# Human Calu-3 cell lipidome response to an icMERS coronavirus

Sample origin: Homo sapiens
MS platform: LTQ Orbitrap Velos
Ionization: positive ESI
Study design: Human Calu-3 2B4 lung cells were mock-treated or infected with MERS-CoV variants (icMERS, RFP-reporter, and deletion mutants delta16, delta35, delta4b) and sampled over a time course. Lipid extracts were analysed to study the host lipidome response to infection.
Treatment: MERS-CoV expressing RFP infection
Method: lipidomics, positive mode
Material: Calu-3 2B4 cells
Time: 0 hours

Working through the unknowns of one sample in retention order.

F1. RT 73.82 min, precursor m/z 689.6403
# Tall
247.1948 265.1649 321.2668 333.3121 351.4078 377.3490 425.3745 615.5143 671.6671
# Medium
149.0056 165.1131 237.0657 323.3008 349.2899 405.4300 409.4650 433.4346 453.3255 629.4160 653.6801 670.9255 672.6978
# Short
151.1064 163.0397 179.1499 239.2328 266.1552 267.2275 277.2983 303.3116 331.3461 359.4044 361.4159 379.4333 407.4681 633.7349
Best ion formula, uncertain: C45H85O4+. This scan alone may not settle the call.

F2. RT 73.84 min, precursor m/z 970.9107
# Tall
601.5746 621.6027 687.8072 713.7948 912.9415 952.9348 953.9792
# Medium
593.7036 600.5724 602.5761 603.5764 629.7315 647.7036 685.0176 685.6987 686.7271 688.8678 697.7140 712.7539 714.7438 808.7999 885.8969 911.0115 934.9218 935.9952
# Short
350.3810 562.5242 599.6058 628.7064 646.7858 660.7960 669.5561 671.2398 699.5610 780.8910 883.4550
Best ion formula, uncertain: C63H120NO5+. This scan alone may not settle the call.

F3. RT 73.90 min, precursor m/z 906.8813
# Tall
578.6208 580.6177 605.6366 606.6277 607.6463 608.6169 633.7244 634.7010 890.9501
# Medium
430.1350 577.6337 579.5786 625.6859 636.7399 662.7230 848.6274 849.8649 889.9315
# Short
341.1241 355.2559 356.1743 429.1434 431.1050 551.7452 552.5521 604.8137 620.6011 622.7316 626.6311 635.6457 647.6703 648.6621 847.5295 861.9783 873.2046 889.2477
Best ion formula, uncertain: C58H116NO5+.

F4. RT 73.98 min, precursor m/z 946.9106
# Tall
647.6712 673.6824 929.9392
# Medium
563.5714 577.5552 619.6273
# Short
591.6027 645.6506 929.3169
Best ion formula, uncertain: C61H120NO5+.
Peak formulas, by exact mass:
- 577.5552 = C38H73O3+
- 647.6712 = C44H87O2+
- 673.6824 = C46H89O2+

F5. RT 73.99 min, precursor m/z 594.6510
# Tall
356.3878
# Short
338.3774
Best ion formula, uncertain: C40H84NO+. This scan alone may not settle the call.
Peak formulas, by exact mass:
- 356.3878 = C23H50NO+

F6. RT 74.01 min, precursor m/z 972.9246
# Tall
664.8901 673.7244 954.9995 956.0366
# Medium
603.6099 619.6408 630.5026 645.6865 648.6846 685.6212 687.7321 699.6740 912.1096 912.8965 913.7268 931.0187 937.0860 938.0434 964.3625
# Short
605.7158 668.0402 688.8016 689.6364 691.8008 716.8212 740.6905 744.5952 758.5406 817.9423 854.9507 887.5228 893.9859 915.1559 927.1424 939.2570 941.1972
Best ion formula, uncertain: C63H122NO5+.

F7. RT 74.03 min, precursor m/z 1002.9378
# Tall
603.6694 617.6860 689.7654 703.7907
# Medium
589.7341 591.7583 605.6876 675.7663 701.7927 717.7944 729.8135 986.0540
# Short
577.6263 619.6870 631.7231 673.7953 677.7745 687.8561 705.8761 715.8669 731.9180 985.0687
Best ion formula, uncertain: C64H124NO6+.

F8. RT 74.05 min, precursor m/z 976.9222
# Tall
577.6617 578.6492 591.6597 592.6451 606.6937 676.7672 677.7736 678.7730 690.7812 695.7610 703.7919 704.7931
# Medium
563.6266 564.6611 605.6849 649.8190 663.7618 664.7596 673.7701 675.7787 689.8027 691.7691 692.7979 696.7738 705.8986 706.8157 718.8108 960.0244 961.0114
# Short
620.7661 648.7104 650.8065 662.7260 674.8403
Best ion formula, uncertain: C62H122NO6+.

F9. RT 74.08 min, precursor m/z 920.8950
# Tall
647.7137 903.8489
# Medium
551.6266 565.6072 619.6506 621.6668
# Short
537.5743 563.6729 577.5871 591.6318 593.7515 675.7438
Best ion formula, uncertain: C59H118NO5+. This scan alone may not settle the call.

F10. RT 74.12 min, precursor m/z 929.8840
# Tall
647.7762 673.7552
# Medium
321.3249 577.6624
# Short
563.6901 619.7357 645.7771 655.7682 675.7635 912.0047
Best ion formula, uncertain: C61H117O5+.
Peak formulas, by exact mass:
- 577.6624 = C41H85+
- 673.7552 = C48H97+

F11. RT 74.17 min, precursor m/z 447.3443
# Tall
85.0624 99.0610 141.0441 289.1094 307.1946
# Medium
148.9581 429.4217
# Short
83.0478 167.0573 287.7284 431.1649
Best ion formula, uncertain: C28H47O4+. This scan alone may not settle the call. Much of the strong signal is not assigned to this ion.

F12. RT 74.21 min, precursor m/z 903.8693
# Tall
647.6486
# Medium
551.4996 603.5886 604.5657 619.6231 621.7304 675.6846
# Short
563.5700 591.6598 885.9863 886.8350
Best ion formula, uncertain: C59H115O5+. Another ion of the same compound would help confirm this.

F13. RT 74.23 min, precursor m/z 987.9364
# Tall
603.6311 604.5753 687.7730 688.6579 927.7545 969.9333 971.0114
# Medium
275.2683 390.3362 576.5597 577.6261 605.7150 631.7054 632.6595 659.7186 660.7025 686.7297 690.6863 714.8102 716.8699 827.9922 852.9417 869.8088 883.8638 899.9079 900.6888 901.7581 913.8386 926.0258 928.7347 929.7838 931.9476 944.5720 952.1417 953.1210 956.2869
Best ion formula, uncertain: C63H123N2O5+. Another ion of the same compound would help confirm this.
Peak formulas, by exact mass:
- 275.2683 = C15H35N2O2+
- 390.3362 = C25H44NO2+
- 577.6261 = C40H81O+
- 659.7186 = C45H91N2+
- 660.7025 = C45H90NO+
- 687.7730 = C49H99+
- 688.6579 = C45H86NO3+
- 931.9476 = C61H123N2O3+ (C2O2 lost)
- 969.9333 = C63H121N2O4+ (H2O lost)

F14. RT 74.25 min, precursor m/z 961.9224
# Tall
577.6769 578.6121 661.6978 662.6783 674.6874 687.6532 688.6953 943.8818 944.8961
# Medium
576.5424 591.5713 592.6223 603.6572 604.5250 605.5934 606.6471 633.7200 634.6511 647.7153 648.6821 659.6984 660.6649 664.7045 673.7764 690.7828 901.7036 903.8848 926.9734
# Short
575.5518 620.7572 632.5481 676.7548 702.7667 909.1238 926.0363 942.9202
Best ion formula, uncertain: C61H121N2O5+. Another ion of the same compound would help confirm this.
Peak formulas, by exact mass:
- 591.5713 = C39H75O3+
- 634.6511 = C42H84NO2+
- 647.7153 = C44H91N2+
- 660.6649 = C44H86NO2+
- 661.6978 = C44H89N2O+
- 662.6783 = C44H88NO2+
- 687.6532 = C45H85NO3+•
- 688.6953 = C46H90NO2+
- 690.7828 = C48H100N+
- 903.8848 = C58H115N2O4+ (C3H6O lost)
- 944.8961 = C61H118NO5+ (NH3 lost)

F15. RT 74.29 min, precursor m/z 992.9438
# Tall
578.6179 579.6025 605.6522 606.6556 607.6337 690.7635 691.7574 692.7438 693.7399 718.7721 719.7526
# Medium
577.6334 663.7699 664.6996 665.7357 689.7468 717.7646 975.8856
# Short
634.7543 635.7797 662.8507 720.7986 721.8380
Best ion formula, uncertain: C63H124NO6+. What was isolated is the M+2 isotope of that ion.

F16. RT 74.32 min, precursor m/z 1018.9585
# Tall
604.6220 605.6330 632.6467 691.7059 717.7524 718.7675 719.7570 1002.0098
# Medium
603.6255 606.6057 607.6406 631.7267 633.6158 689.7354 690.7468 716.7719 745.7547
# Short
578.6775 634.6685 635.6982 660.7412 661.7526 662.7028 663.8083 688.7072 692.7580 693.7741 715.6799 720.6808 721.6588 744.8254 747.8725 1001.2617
Composition C65H126NO6+; not identified further. What was isolated is the M+2 isotope of that ion.
